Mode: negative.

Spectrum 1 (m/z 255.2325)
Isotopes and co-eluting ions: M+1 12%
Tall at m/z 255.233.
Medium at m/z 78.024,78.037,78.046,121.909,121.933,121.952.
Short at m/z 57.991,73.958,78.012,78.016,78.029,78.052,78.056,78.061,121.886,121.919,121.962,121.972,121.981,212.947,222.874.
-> Ion formula probably C16H31O2-. This scan alone may not settle the call. Retention 3.9 min.

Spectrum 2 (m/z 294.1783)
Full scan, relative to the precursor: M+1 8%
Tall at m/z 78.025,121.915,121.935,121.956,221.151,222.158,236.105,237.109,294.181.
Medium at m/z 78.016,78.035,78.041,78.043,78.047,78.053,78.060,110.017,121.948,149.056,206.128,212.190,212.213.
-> Ion formula C17H25O4-; adduct and structure open. What was isolated is the M+1 isotope of that ion. Retention 2.7 min.

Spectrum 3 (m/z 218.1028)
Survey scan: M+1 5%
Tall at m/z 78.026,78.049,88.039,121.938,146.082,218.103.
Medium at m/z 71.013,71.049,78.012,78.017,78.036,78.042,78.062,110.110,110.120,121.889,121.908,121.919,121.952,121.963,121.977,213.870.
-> Ion formula C9H16NO5-; adduct and structure open. This scan alone may not settle the call. Retention 6.1 min.

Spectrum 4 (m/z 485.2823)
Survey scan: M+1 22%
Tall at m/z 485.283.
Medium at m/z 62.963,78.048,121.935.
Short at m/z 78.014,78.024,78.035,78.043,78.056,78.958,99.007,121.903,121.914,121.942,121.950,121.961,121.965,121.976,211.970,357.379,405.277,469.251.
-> Ion formula probably C29H42O4P-. Retention 2.3 min.

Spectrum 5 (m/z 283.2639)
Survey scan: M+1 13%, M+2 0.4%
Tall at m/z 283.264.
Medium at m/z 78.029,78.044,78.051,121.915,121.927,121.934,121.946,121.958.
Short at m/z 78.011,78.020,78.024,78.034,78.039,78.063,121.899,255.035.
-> Ion formula probably C18H35O2-. Retention 3.8 min.

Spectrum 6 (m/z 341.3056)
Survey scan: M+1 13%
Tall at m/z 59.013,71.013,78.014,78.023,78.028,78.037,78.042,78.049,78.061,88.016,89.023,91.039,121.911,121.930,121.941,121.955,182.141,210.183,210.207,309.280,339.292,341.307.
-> Ion formula C21H41O3-; adduct and structure open. This scan alone may not settle the call. Some main peaks are unassigned, so the spectrum may be mixed. Retention 2.4 min.

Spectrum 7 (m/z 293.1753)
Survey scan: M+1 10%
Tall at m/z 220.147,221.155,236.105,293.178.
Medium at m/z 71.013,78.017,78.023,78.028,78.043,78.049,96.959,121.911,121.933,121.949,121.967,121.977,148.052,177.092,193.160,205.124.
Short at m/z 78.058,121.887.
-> Ion formula C17H25O4-; adduct and structure open. Retention 2.6 min.

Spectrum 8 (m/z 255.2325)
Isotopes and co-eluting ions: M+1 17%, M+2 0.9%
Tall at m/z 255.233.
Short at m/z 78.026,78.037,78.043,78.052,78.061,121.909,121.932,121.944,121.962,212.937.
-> Ion formula probably C16H31O2-. Retention 2.6 min.

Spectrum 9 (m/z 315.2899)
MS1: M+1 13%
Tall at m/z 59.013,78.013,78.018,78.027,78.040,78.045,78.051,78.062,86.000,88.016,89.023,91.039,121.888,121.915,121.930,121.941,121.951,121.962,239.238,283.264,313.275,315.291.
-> Ion formula C19H39O3-; adduct and structure open. Some main peaks are unassigned, so the spectrum may be mixed. Retention 2.4 min.

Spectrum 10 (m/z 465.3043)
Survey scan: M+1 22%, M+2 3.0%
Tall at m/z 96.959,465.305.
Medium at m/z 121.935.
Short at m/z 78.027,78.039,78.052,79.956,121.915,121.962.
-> Ion formula probably C27H45O4S-. Retention 2.3 min.

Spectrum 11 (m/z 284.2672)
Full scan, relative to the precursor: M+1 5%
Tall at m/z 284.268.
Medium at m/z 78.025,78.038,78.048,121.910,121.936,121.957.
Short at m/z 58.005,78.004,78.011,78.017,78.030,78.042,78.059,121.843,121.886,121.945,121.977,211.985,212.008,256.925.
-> Ion formula probably C18H35O2-. What was isolated is the M+1 isotope of that ion. Retention 2.3 min.

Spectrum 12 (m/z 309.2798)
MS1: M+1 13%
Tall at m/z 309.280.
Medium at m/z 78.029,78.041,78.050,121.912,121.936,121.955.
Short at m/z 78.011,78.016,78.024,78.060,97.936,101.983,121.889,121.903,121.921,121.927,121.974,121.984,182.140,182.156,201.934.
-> Ion formula probably C20H37O2-. This scan alone may not settle the call. Retention 2.3 min.

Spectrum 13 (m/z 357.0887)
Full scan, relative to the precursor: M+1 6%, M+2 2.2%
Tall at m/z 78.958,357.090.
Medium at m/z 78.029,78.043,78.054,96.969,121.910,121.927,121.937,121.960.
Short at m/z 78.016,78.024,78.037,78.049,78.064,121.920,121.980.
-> Ion formula C11H22N2O7PS-; adduct and structure open. Retention 7.5 min.

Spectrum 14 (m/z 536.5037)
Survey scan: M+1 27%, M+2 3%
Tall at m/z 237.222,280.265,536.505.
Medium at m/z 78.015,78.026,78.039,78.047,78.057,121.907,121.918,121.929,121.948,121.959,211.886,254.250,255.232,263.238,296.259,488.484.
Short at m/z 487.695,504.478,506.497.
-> Ion formula C34H66NO3-; adduct and structure open. This scan alone may not settle the call. Retention 2.4 min.

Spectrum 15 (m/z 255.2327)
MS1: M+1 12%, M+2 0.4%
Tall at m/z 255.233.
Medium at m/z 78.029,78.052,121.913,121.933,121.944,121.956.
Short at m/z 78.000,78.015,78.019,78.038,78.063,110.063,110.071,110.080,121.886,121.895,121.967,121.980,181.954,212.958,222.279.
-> Likely formula C16H32O2 ([M-H]-, ion C16H31O2-). Retention 5.1 min.

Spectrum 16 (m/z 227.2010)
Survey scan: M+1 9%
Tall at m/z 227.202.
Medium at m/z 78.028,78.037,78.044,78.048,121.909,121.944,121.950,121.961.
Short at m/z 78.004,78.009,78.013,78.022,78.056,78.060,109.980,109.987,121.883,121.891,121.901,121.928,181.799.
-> Ion formula probably C14H27O2-. Retention 2.5 min.

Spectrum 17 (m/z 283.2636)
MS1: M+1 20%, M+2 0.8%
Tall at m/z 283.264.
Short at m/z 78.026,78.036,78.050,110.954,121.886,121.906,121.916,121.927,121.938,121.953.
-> Ion formula probably C18H35O2-. Retention 2.6 min.

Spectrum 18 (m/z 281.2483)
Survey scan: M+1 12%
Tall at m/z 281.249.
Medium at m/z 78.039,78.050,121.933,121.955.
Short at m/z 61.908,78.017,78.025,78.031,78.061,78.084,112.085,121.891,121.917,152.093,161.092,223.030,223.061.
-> Ion formula probably C18H33O2-. Retention 3.5 min.

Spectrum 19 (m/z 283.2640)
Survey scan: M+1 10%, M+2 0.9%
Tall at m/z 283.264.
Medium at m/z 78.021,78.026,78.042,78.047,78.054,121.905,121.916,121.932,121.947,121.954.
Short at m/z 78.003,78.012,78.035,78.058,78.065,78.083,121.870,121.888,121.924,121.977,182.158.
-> Ion formula probably C18H35O2-. Retention 1.3 min.

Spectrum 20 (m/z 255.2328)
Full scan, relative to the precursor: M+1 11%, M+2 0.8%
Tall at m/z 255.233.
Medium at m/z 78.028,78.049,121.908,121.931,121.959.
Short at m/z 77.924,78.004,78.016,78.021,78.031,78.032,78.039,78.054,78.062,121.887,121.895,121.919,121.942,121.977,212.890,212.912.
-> Likely formula C16H32O2 ([M-H]-, ion C16H31O2-). Retention 1.3 min.

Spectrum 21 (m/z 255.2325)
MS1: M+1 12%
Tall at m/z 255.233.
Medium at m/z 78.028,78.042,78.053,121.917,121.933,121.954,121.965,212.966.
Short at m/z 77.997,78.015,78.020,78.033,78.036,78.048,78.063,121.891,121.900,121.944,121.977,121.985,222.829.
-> Likely formula C16H32O2 ([M-H]-, ion C16H31O2-). Retention 7.7 min.

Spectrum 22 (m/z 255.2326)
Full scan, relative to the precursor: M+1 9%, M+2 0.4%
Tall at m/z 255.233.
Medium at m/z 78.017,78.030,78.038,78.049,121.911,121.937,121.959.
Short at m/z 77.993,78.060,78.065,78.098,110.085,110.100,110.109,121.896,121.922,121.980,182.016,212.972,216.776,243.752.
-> Ion formula probably C16H31O2-. This scan alone may not settle the call. Retention 6.4 min.

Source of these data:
Organism or sample type: Mus musculus
MS platform: Thermo Q Exactive HF hybrid Orbitrap
Study design: Mouse pancreatic cancer cells were treated with the glutamine antagonist DON, its pro-drug DRP-104, or vehicle to study effects on cellular metabolism. The design compares treated and vehicle cells by untargeted HILIC LC-MS metabolomics.
Preparation in this study: Cell pellets extracted with 80% methanol plus amino acid standards, bead homogenized, dried, reconstituted in water; ZIC-pHILIC column, Q Exactive HF, polarity switching data-dependent acquisition.
This injection: treatment: vehicle (control); material: cultured cells; vehicle: Vehicle; chromatography: HILIC; SeQuant ZIC- pHILIC (150 x 2.1mm, 5um)
Dataset: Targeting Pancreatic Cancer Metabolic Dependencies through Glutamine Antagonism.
